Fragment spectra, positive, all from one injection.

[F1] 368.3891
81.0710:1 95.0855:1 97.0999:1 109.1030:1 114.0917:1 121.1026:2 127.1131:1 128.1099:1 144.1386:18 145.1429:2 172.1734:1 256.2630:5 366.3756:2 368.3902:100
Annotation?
Ion C24H50NO+, likely [M+H]+ of C24H49NO; structure open. This scan alone may not settle the call. It comes off at 10.3 min.
Structure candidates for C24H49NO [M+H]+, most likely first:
  N-hexadecyloctanamide, CCCCCCCCCCCCCCCCNC(=O)CCCCCCC, p=0.41
  other, p=0.59
Assigned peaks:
  95.0855 C7H11+
  114.0917 C6H12NO+
  144.1386 C8H18NO+
  256.2630 C16H34NO+
  368.3902 precursor

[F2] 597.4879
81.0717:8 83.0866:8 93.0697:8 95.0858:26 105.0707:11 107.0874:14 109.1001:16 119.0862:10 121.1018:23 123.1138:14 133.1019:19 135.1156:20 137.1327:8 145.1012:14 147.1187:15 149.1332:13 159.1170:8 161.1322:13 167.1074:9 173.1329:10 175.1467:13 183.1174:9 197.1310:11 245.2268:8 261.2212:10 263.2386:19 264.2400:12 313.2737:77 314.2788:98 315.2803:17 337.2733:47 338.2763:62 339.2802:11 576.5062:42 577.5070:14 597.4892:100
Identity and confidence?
Low-mass fragments fit 173.1329 C13H17+, 167.1074 C10H15O2+, 161.1322 C12H17+, 159.1170 C12H15+, 149.1332 C11H17+, 145.1012 C11H13+, 137.1327 C10H17+, 133.1019 C10H13+, 121.1018 C9H13+, 119.0862 C9H11+, 95.0858 C7H11+, 93.0697 C7H9+. It comes off at 10.6 min.

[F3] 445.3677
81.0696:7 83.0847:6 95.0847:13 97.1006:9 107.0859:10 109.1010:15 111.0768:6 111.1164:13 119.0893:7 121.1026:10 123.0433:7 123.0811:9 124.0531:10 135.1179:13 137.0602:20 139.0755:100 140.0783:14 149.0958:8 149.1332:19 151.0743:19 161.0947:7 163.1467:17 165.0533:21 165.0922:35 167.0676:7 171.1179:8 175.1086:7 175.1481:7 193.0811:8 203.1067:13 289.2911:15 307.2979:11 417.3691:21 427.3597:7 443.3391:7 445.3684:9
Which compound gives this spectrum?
Ion formula probably C29H49O3+. This ion alone may not settle the call. It comes off at 10.8 min.
Assigned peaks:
  81.0696 C6H9+
  83.0847 C6H11+
  95.0847 C7H11+
  97.1006 C7H13+
  107.0859 C8H11+
  109.1010 C8H13+
  111.1164 C8H15+
  123.0433 C7H7O2+
  123.0811 C8H11O+
  137.0602 C8H9O2+
  139.0755 C8H11O2+
  149.0958 C10H13O+
  149.1332 C11H17+
  175.1481 C13H19+
  203.1067 C13H15O2+
  445.3684 precursor

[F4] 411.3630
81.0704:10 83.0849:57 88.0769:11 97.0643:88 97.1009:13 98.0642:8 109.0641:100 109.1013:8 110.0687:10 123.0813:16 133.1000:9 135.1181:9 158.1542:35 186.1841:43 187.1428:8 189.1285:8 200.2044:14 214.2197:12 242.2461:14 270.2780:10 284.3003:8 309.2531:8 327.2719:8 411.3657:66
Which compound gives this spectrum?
Ion C29H47O+, likely [M+H]+ of C29H46O; structure open. Likely class: Steroids and steroid derivatives. It comes off at 11.2 min.
Structure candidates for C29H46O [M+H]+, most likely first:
  Stigmasta-4,22-dien-3-one, CCC(C=CC(C)C1CCC2C3CCC4=CC(=O)CCC4(C)C3CCC12C)C(C)C, p=0.51
  C=C(CCC(C)C1CCC2C3CCC4=CC(=O)CCC4(C)C3CCC12C)C(C)CC, p=0.04
  C=C(CCC(C)C1CCC2C3CCC4=CC(=O)CCC4(C)C3CCC12C)C(C)(C)C, p=0.03
  other, p=0.42
Assigned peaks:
  81.0704 C6H9+
  83.0849 C6H11+
  97.0643 C6H9O+
  97.1009 C7H13+
  109.0641 C7H9O+
  109.1013 C8H13+
  123.0813 C8H11O+
  411.3657 precursor

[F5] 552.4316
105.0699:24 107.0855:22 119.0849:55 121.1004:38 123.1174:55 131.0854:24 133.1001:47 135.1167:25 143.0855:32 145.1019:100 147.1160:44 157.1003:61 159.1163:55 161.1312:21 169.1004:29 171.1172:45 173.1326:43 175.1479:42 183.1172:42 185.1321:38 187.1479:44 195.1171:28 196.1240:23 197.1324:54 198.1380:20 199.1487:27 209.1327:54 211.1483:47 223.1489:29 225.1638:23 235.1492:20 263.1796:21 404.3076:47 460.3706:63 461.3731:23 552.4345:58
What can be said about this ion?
Low-mass fragments fit 173.1326 C13H17+, 171.1172 C13H15+, 169.1004 C13H13+, 159.1163 C12H15+, 147.1160 C11H15+, 145.1019 C11H13+, 143.0855 C11H11+, 135.1167 C10H15+, 131.0854 C10H11+, 123.1174 C9H15+, 121.1004 C9H13+, 119.0849 C9H11+, 107.0855 C8H11+, 105.0699 C8H9+. It comes off at 11.2 min.

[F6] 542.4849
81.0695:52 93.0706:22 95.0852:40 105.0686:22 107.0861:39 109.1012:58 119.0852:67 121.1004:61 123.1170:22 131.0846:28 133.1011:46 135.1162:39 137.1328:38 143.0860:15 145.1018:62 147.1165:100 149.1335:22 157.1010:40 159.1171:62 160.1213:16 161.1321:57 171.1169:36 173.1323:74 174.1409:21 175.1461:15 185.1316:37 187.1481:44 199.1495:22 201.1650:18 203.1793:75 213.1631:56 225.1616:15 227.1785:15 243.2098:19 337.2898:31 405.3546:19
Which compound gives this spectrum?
Low-mass fragments fit 173.1323 C13H17+, 171.1169 C13H15+, 161.1321 C12H17+, 159.1171 C12H15+, 157.1010 C12H13+, 147.1165 C11H15+, 145.1018 C11H13+, 143.0860 C11H11+, 137.1328 C10H17+, 135.1162 C10H15+, 133.1011 C10H13+, 123.1170 C9H15+, 121.1004 C9H13+, 119.0852 C9H11+, 109.1012 C8H13+, 107.0861 C8H11+, 95.0852 C7H11+, 93.0706 C7H9+, 81.0695 C6H9+. It comes off at 11.2 min.

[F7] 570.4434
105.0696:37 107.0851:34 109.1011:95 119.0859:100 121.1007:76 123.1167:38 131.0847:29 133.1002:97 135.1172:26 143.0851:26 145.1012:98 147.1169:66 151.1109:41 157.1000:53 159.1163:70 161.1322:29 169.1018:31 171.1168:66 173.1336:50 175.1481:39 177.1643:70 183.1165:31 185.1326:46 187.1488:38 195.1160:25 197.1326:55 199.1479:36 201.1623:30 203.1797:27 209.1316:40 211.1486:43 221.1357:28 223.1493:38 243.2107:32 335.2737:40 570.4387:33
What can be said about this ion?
Low-mass fragments fit 171.1168 C13H15+, 169.1018 C13H13+, 161.1322 C12H17+, 159.1163 C12H15+, 147.1169 C11H15+, 145.1012 C11H13+, 143.0851 C11H11+, 135.1172 C10H15+, 131.0847 C10H11+, 123.1167 C9H15+, 121.1007 C9H13+, 119.0859 C9H11+, 109.1011 C8H13+, 107.0851 C8H11+, 105.0696 C8H9+. It comes off at 11.2 min.

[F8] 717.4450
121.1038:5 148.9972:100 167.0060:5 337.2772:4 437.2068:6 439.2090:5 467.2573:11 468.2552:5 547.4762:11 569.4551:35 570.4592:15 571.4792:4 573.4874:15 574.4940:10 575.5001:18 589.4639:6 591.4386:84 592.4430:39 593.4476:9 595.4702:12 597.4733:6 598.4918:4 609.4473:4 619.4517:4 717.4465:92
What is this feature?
[M+Na]+ of C39H67O8P; a weak lead is CCC=CCC=CCC=CCCCCCC(=O)OC(COC(=O)CCCCCCCC=CCC=CCCCCC)COP(=O)(O)OCC or something close to it. Likely class: Glycerophospholipids. It comes off at 11.5 min.
Structure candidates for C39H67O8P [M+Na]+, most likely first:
  CCC=CCC=CCC=CCCCCCCCC(=O)OC(COC(=O)CCCCCCCC=CCC=CCCC)COP(=O)(O)OCC, p=0.26
  CCC=CCC=CCC=CCCCCCC(=O)OC(COC(=O)CCCCCCCC=CCC=CCCCCC)COP(=O)(O)OCC, p=0.11
  CCC=CCC=CCC=CCC=CCCCCCCC(=O)OC(COC(=O)CCCCCCCC=CCCCC)COP(=O)(O)OCC, p=0.08
  other, p=0.55
Assigned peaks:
  148.9972 C2H7NaO4P+
  467.2573 C25H40O6P+
  595.4702 C37H64NaO4+
  609.4473 C37H62NaO5+
  717.4465 precursor

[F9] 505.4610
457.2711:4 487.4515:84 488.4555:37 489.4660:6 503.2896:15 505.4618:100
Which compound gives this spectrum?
Ion formula probably C33H61O3+. It comes off at 11.7 min.
Assigned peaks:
  487.4515 C33H59O2+ (H2O lost)
  505.4618 precursor

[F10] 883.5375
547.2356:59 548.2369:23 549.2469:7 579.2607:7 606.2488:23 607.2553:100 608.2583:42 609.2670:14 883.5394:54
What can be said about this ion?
Ion C55H71N4O6+, likely [M+H]+ of C55H70N4O6; structure open. It comes off at 12.3 min.
Structure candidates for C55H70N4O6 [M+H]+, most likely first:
  C=CC1=C(C)C2=NC1=CC1=NC(=C(CC)C1=CO)C=C1N=C3C(=C1C)C(=O)C(C(=O)OC)C3=C1NC(=C2)C(C)C1CCC(=O)OCC=C(C)CCCC(C)CCCC1(C)CCC1C(C)C, p=0.08
  C=Cc1c(C)c2cc3nc(c4c5[nH]c(cc6nc(cc1[nH]2)C(C=O)=C6CC)c(C)c5C(=O)C4C(=O)OC)C(CCC(=O)OCC=C(C)CCCC(C)CCCC(C)CCC=C(C)C)C3C (in silico), p=0.03
  C=CC1=C(C)C2=NC1=CC1=NC(=CC3=NC4=C(C5=NC(=C2)C(C)C5CCC(=O)OCC=C(C)CCCC(C)CCCC(C)CCC=C(C)C)C(O)(C(=O)OC)C(=O)C4=C3C)C(CC)=C1C (in silico), p=0.03
  other, p=0.86
Assigned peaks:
  547.2356 C33H31N4O4+
  549.2469 C33H33N4O4+
  579.2607 C34H35N4O5+
  606.2488 C35H34N4O6+•
  607.2553 C35H35N4O6+
  883.5394 precursor

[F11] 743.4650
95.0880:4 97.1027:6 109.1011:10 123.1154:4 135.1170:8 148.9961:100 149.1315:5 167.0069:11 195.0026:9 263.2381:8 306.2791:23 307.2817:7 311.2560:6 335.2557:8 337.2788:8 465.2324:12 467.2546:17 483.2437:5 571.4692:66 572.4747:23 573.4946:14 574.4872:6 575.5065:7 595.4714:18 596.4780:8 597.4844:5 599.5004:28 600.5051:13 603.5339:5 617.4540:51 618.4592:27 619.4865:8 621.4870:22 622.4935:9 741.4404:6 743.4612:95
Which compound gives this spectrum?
Low-mass fragments fit 135.1170 C10H15+, 109.1011 C8H13+. It comes off at 12.5 min.

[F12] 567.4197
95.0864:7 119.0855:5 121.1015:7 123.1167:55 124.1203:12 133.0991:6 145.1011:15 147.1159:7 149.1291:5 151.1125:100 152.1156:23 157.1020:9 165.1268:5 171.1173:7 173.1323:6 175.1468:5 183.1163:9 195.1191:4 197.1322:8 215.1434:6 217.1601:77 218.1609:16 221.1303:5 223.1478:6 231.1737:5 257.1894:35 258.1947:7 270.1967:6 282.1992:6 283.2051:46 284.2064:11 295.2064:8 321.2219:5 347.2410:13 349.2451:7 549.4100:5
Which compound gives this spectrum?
Ion C40H55O2+, likely [M+H]+ of C40H54O2; structure open. Likely class: Prenol lipids. It comes off at 12.7 min.
Structure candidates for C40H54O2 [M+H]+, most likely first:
  CC(C=CC=C(C)C=CC1=C(C)C(=O)CCC1(C)C)=CC=CC=C(C)C=CC=C(C)C=CC12OC1(C)CCCC2(C)C, p=0.04
  CC(C=CC=CC(C)=CC=CC(C)=C1C=C2C(C)(C)CCCC2(C)O1)=CC=CC(C)=C1C=C2C(C)(C)CCCC2(C)O1, p=0.04
  CC(C=CC=CC(C)=CC=CC(C)=CC=C1C(C)=C(O)CCC1(C)C)=CC=CC(C)=CC=C1C(C)=C(O)CCC1(C)C, p=0.03
  other, p=0.89
Assigned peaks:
  95.0864 C7H11+
  119.0855 C9H11+
  121.1015 C9H13+
  123.1167 C9H15+
  145.1011 C11H13+
  147.1159 C11H15+
  151.1125 C10H15O+
  157.1020 C12H13+
  165.1268 C11H17O+
  171.1173 C13H15+
  173.1323 C13H17+
  183.1163 C14H15+
  197.1322 C15H17+
  215.1434 C15H19O+
  223.1478 C17H19+
  231.1737 C16H23O+
  257.1894 C18H25O+
  283.2051 C20H27O+
  295.2064 C21H27O+
  321.2219 C23H29O+
  549.4100 C40H53O+ (H2O lost)

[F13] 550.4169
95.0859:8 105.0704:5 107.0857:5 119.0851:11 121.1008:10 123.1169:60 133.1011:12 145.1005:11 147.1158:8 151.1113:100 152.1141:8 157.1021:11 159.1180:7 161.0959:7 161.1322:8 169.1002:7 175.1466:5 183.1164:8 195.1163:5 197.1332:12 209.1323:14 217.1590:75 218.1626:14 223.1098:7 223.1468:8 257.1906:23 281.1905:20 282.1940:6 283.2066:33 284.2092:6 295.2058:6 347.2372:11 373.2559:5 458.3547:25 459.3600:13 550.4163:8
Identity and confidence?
Low-mass fragments fit 161.1322 C12H17+, 145.1005 C11H13+, 133.1011 C10H13+, 123.1169 C9H15+, 121.1008 C9H13+, 119.0851 C9H11+, 107.0857 C8H11+, 105.0704 C8H9+, 95.0859 C7H11+. It comes off at 12.7 min.

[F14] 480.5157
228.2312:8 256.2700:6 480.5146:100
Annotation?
Composition C32H66NO+; not identified further. It comes off at 13.0 min.
Structure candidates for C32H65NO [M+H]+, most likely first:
  N-octadecyltetradecanamide, CCCCCCCCCCCCCCCCCCNC(=O)CCCCCCCCCCCCC, p=0.17
  N-hexadecylhexadecanamide, CCCCCCCCCCCCCCCCNC(=O)CCCCCCCCCCCCCCC, p=0.06
  other, p=0.77
Assigned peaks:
  228.2312 C14H30NO+
  480.5146 precursor

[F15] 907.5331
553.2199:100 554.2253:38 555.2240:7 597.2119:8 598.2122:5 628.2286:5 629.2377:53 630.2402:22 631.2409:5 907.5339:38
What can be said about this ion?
Ion formula probably C55H72N4NaO6+. It comes off at 13.0 min.
Structure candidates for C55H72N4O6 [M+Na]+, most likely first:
  Pheophytin-b, C=Cc1c(C)c2cc3nc(c4c5[nH]c(cc6nc(cc1[nH]2)C(C=O)=C6CC)c(C)c5C(=O)C4C(=O)OC)C(CCC(=O)OCC=C(C)CCCC(C)CCCC(C)CCCC(C)C)C3C, p=0.12
  other, p=0.88
Assigned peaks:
  553.2199 C33H30N4NaO3+
  597.2119 C34H30N4NaO5+
  907.5339 precursor

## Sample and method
Source given for the study: food metagenome
MS platform: maXis
Preparation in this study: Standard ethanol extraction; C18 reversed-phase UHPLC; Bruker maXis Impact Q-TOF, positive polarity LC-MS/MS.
Extract: ethanol
Material: curly parsley
Method: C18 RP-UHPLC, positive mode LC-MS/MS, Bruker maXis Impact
Data set: GFOP - Food - Plate2 fruit vegetable
